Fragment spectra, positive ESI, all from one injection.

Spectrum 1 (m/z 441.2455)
441.2476 100 precursor
177.0545 15 C10H9O3+
349.0717 5
145.0286 2 C9H5O2+
265.1536 2
341.8721 1
159.1266 1
342.2151 1
71.9479 1
Best ion formula, uncertain: C21H38NaO8+. This scan alone may not settle the call. (p = 0.69). RT = 3.3 min

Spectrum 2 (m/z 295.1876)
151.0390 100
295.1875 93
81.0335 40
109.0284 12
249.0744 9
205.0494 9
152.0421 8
Low-mass fragments fit 81.0335 C5H5O+. Formula candidates: C15H28NaO4+, score 0.09. RT = 3.3 min

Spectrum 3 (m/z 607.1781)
205.0471 100 C9H10NaO4+
145.0259 54 C7H6NaO2+
607.1741 15 precursor
206.0527 11
485.1432 10
Tentatively benzoylpaeoniflorin, CC12CC3(O)OC(O1)C1(COC(=O)c4ccccc4)C3CC21OC1OC(COC(=O)c2ccccc2)C(O)C(O)C1O or a related isomer (C30H32O12, [M+Na]+). (p = 0.66). RT = 3.4 min.
Possible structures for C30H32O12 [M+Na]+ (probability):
- benzoylpaeoniflorin, CC12CC3(O)OC(O1)C1(COC(=O)c4ccccc4)C3CC21OC1OC(COC(=O)c2ccccc2)C(O)C(O)C1O: 0.23
- COC1OC2(C)CC(=O)C3CC2(OC2OC(OC(=O)c4ccccc4)C(O)C(O)C2O)C13COC(=O)c1ccccc1: 0.13
- COC12CC3(C)OC(O1)C1(COC(=O)c4ccccc4)C2CC31OC1OC(OC(=O)c2ccccc2)C(O)C(O)C1O: 0.10
- 2'-O-Benzoylpaeoniflorin, CC12CC3(O)OC(O1)C1(COC(=O)c4ccccc4)C3CC21OC1OC(CO)C(O)C(O)C1OC(=O)c1ccccc1: 0.06
- none of these: 0.48

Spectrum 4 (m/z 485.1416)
485.1403 100 precursor
290.0748 31
177.0546 22 C10H9O3+
147.0438 22 C9H7O2+
201.0518 11 C10H10NaO3+
187.0361 9 C9H8NaO3+
218.0549 8 C10H11NaO4+•
181.0489 6 C9H9O4+
261.0730 6 C12H14NaO5+
289.0705 6 C15H13O6+
C23H26NaO10+; most likely C23H26O10 as [M+Na]+. No structure assigned. (p = 0.81). RT = 3.4 min

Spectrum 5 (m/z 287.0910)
167.0338 100 C8H7O4+
287.0909 44 precursor
147.0440 10 C9H7O2+
168.0372 5
Tentatively Sakuranetin, COc1cc(O)c2c(c1)OC(c1ccc(O)cc1)CC2=O or a related isomer (C16H14O5, [M+H]+). Class: Flavonoids. (p = 0.61). RT = 3.4 min.
Possible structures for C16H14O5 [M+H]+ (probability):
- Sakuranetin, COc1cc(O)c2c(c1)OC(c1ccc(O)cc1)CC2=O: 0.34
- Helichrysetin, COc1cc(O)cc(O)c1C(=O)C=Cc1ccc(O)cc1: 0.09
- COc1cc(O)cc2c1C(=O)CC(c1ccc(O)cc1)O2: 0.07
- Poriol, Cc1c(O)cc2c(c1O)C(=O)CC(c1ccc(O)cc1)O2: 0.05
- none of these: 0.45

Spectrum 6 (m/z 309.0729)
177.0542 100 C10H9O3+
147.0441 77 C9H7O2+
309.0713 41 precursor
145.0281 33 C9H5O2+
81.0701 11 C6H9+
59.0496 9 C3H7O+
81.0337 6 C5H5O+
291.1934 6
69.0339 6 C4H5O+
131.0860 6 C10H11+
239.2091 6
99.0804 5
139.1838 4
119.0487 4 C8H7O+
Tentatively Sakuranetin, COc1cc(O)c2c(c1)OC(c1ccc(O)cc1)CC2=O or a related isomer (C16H14O5, [M+Na]+). Class: Flavonoids. Another ion of the same compound would help confirm this. (p = 0.57). RT = 3.4 min

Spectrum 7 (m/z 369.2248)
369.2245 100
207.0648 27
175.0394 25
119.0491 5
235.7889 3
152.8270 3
Best ion formula, uncertain: C18H34NaO6+. Another ion of the same compound would help confirm this. RT = 3.5 min

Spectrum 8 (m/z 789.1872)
331.0807 100 C17H15O7+
97.0284 23 C5H5O2+
151.0389 16 C8H7O3+
332.0845 9
315.0493 4 C16H11O7+
507.1125 4 C23H23O13+
C36H37O20+; most likely C36H36O20 as [M+H]+. No structure assigned. (p = 0.76). RT = 3.5 min

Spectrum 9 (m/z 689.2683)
331.0811 100 C17H15O7+
313.1151 16 C15H18N2NaO4+
615.2315 13
294.0861 7
177.0542 7 C10H9O3+
527.1541 6
Best ion formula, uncertain: C35H42N2NaO11+. Another ion of the same compound would help confirm this. (p = 0.67). RT = 3.5 min

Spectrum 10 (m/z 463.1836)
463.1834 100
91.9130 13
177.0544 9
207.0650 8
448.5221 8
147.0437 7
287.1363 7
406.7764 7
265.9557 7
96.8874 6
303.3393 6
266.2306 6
Ion formula C24H28N2NaO6+; adduct and structure open. Another ion of the same compound would help confirm this. RT = 3.6 min

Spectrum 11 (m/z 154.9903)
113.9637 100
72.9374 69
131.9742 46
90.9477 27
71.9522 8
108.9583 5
Likely inorganic or metal-containing ion. (p = 0.80). RT = 3.6 min

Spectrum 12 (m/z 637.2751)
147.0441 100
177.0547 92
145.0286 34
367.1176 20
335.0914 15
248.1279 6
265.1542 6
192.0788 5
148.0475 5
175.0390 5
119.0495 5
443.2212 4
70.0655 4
Formula candidates: C34H41N2O10+, score 0.28. RT = 3.6 min

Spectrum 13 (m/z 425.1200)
323.0913 100 C19H15O5+
351.0862 90 C20H15O6+ (CH7NaO2 lost)
308.0673 36 C18H12O5+•
425.1233 27 precursor
307.0950 13 C17H16NaO4+
352.0895 10
235.0752 9 C16H11O2+
324.0941 9
295.0958 8 C18H15O4+
263.0695 8 C17H11O3+
336.0616 7
292.0724 7
335.0931 6
Best ion formula, uncertain: C21H22NaO8+. Another ion of the same compound would help confirm this. (p = 0.83). RT = 3.6 min

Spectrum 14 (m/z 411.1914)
177.0546 100 C10H9O3+ feruloyl acylium
147.0440 45 C9H7O2+ coumaroyl acylium
235.1442 24 C13H19N2O2+ from *NCCCCNC(=O)C=Cc1ccc(O)cc1
145.0284 24 C9H5O2+
265.1543 21 C14H21N2O3+
218.1180 6 C13H16NO2+ from *CCCCNC(=O)C=Cc1ccc(O)cc1
89.1074 5 C4H13N2+
72.0810 4 C4H10N+
178.0582 4
Likely COc1cc(C=CC(=O)NCCCCNC(=O)C=Cc2ccc(O)cc2)ccc1O (C23H26N2O5, [M+H]+). Class: Cinnamic acids and derivatives. (p = 0.73). RT = 3.6 min.
Possible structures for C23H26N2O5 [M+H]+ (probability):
- COc1cc(C=CC(=O)NCCCCNC(=O)C=Cc2ccc(O)cc2)ccc1O: 0.73
- Coumaroyl feruloylputrescine, COc1cc(C=CC(=O)N(CCCCN)C(=O)C=Cc2ccc(O)cc2)ccc1O: 0.04
- none of these: 0.23

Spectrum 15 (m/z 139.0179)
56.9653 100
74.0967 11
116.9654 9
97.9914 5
Likely inorganic or metal-containing ion. (p = 0.80). RT = 3.6 min

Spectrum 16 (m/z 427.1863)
177.0546 100 C10H9O3+
145.0284 25 C9H5O2+
234.1125 20 C13H16NO3+
251.1388 20 C13H19N2O3+
178.0580 5
[M+H]+ of C23H26N2O6; best candidate, uncertain: COc1cc(C=CC(=O)NCCCNC(=O)C=Cc2ccc(O)c(OC)c2)ccc1O. Class: Cinnamic acids and derivatives. (p = 0.57). RT = 3.7 min.
Possible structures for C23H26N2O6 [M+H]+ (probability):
- COc1cc(C=CC(=O)NCCCNC(=O)C=Cc2ccc(O)c(OC)c2)ccc1O: 0.57
- none of these: 0.43

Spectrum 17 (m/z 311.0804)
156.0768 100 C6H10N3O2+ from *Nc1cc(OC)nc(OC)n1
311.0804 98 precursor
156.0113 75 C6H6NO2S+ from *S(=O)(=O)c1ccc(N)cc1
108.0443 43 C6H6NO+
245.1032 18 C12H13N4O2+ (H2O2S lost)
218.0231 13 C6H8N3O4S+ from *S(=O)(=O)Nc1cc(OC)nc(OC)n1
157.0808 11
157.0150 9
68.0498 9 C4H6N+
155.0690 6
246.1066 5
109.0478 5
92.0494 4 C6H6N+ from *c1ccc(N)cc1
154.0613 4 C6H8N3O2+ from *Nc1cc(OC)nc(OC)n1
Likely Sulfadimethoxine, COc1cc(NS(=O)(=O)c2ccc(N)cc2)nc(OC)n1 (C12H14N4O4S, [M+H]+). Class: Benzene and substituted derivatives. (p = 0.79). RT = 3.7 min.
Possible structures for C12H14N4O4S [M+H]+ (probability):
- Sulfadimethoxine, COc1cc(NS(=O)(=O)c2ccc(N)cc2)nc(OC)n1: 0.79
- sulphamoprine, COc1cc(OC)nc(NS(=O)(=O)c2ccc(N)cc2)n1: 0.09
- Sulfadoxine, COc1ncnc(NS(=O)(=O)c2ccc(N)cc2)c1OC: 0.05
- none of these: 0.07

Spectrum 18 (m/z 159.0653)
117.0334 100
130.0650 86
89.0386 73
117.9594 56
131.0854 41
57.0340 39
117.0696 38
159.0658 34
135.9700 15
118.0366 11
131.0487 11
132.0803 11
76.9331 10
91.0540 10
Best ion formula, uncertain: C7H11O4+. This scan alone may not settle the call. RT = 3.7 min

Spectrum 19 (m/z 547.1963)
147.0441 100 C9H7O2+
383.1496 30 C22H23O6+
119.0492 12 C8H7O+
167.0700 9 C9H11O3+
231.1016 5 C14H15O3+
368.1246 4
229.0862 4 C14H13O3+
148.0468 4
351.1236 4 C21H19O5+
C31H31O9+; most likely C31H30O9 as [M+H]+. No structure assigned. (p = 0.74). RT = 3.7 min

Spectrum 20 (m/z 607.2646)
177.0546 100 C10H9O3+
145.0282 36 C9H5O2+
147.0441 18 C9H7O2+
Best ion formula, uncertain: C33H39N2O9+. (p = 0.85). RT = 3.7 min

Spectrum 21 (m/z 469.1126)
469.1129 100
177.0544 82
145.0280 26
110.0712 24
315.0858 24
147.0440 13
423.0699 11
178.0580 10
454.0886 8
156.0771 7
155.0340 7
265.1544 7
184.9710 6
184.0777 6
Precursor loses C2H6O to 423.0699. Low-mass fragments fit 156.0771 C6H10N3O2+, 155.0340 C7H7O4+, 110.0712 C5H8N3+. Possible markers: 110.0712 (histidine immonium). RT = 3.8 min

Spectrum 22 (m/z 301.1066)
241.0860 100 C15H13O3+ (C2H4O2 lost)
240.0780 67 C15H12O3+•
301.1071 60 precursor
269.0811 59 C16H13O4+ (CH4O lost)
249.0831 44
177.0547 13 C10H9O3+
286.0828 12 C16H14O5+•
258.0889 7
226.0624 5
242.0891 5
265.1551 4
Tentatively 3,4,6-trimethoxyphenanthrene-2,7-diol, COc1cc2c(ccc3cc(O)c(OC)c(OC)c32)cc1O or a related isomer (C17H16O5, [M+H]+). (p = 0.64). RT = 3.9 min

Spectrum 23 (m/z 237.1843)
177.1276 100 C12H17O+ (C3H8O lost)
193.1584 53 C13H21O+ (C2H4O lost)
95.0853 48 C7H11+
159.1167 27 C12H15+ (C3H10O2 lost)
187.0757 25
135.1164 23 C10H15+
93.0699 23 C7H9+
107.0493 23 C7H7O+
191.1428 22 C13H19O+ (C2H6O lost)
67.0547 21 C5H7+
91.9109 21
121.1005 20 C9H13+
219.1749 20 C15H23O+ (H2O lost)
69.0701 19 C5H9+
C15H25O2+; most likely C15H24O2 as [M+H]+. No structure assigned. (p = 0.70). RT = 3.9 min

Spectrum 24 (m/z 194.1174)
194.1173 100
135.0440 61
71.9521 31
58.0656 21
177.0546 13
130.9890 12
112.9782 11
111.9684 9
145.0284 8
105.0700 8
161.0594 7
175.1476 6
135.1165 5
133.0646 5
C11H16NO2+; most likely C11H16NO2 as [M]+. No structure assigned. RT = 3.9 min

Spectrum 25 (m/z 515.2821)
515.2824 100 precursor
353.2290 82 C18H34NaO5+
177.0547 35 C10H9O3+
145.0286 5 C9H5O2+
65.9357 4
82.9612 4
313.1463 4
Best ion formula, uncertain: C24H44NaO10+. This scan alone may not settle the call. (p = 0.71). RT = 3.9 min

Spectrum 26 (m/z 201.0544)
201.0531 100 precursor
191.0702 20
145.0646 12 C10H9O+ (C2O2 lost)
117.0696 9 C9H9+ (C3O3 lost)
141.0325 9
149.0587 7
103.0540 5 C8H7+ (C4H2O3 lost)
162.0304 3 C9H6O3+•
186.0301 3
115.0538 3 C9H7+ (C3H2O3 lost)
173.0588 3 C11H9O2+ (CO lost)
145.1008 2
159.1157 2
177.0536 2
Ion formula C12H9O3+; adduct and structure open. (p = 0.92). RT = 3.9 min.
Possible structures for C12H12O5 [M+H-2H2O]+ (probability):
- O-acetylferulic acid, COc1cc(C=CC(=O)O)ccc1OC(C)=O: 0.23
- none of these: 0.77

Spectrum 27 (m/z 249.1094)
175.0753 100 C11H11O2+ (CH7NaO2 lost)
249.1110 41 precursor
219.0653 28
160.0513 24
201.0542 22
203.0697 10
143.0494 8 C10H7O+
231.1378 8
176.0784 7
147.0436 7 C9H7O2+
177.0548 7
117.0695 7 C9H9+
187.0391 6
147.1154 6
C12H18NaO4+; most likely C12H18O4 as [M+Na]+. No structure assigned. (p = 0.79). RT = 3.9 min

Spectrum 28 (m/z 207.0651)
84.9598 100
119.0492 39 C8H7O+ (C3H4O3 lost)
147.0439 39 C9H7O2+ coumaroyl acylium
175.0388 36 C10H7O3+ (CH4O lost)
207.0645 29 precursor
143.9969 23
91.0543 21 C7H7+ benzyl/tropylium
102.9703 17
125.9864 15
192.0412 11 C10H8O4+•
179.0700 11 C10H11O3+ (CO lost)
189.0915 9
Likely Sinapic acid, COc1cc(C=CC(=O)O)cc(OC)c1O (C11H12O5, [M+H-H2O]+). Class: Cinnamic acids and derivatives. (p = 0.83). RT = 4.0 min.
Possible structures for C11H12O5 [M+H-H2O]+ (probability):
- Sinapic acid, COc1cc(C=CC(=O)O)cc(OC)c1O: 0.83
- none of these: 0.17

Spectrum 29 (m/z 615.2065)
147.0440 100 C9H7O2+
371.1116 22 C20H19O7+
183.0646 12 C9H11O4+
119.0491 6 C8H7O+
123.0438 6 C7H7O2+
179.0704 6 C10H11O3+
181.0491 6 C9H9O4+
167.0702 5 C9H11O3+
155.0702 5 C8H11O3+
177.0548 5 C10H9O3+
207.0650 5 C11H11O4+
433.1483 5 C22H25O9+
223.0968 4 C12H15O4+
148.0473 4
Best ion formula, uncertain: C31H35O13+. (p = 0.68). RT = 4.0 min

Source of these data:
Source given for the study: C57BL/6N
MS platform: Q Exactive
Study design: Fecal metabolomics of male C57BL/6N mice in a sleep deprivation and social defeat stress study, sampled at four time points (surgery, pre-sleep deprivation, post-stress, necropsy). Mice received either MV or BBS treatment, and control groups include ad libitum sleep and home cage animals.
Time: surgery
Material: rodent bedding
Method: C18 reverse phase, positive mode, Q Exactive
Latitude and longitude as deposited: 42.06 N, 87.67 W
Extract: methanol-water (1:1)
Dataset: ONR Primary - Stool
Keywords: sleep, GNPS, ONR, Stool, Metabolomics
Accession: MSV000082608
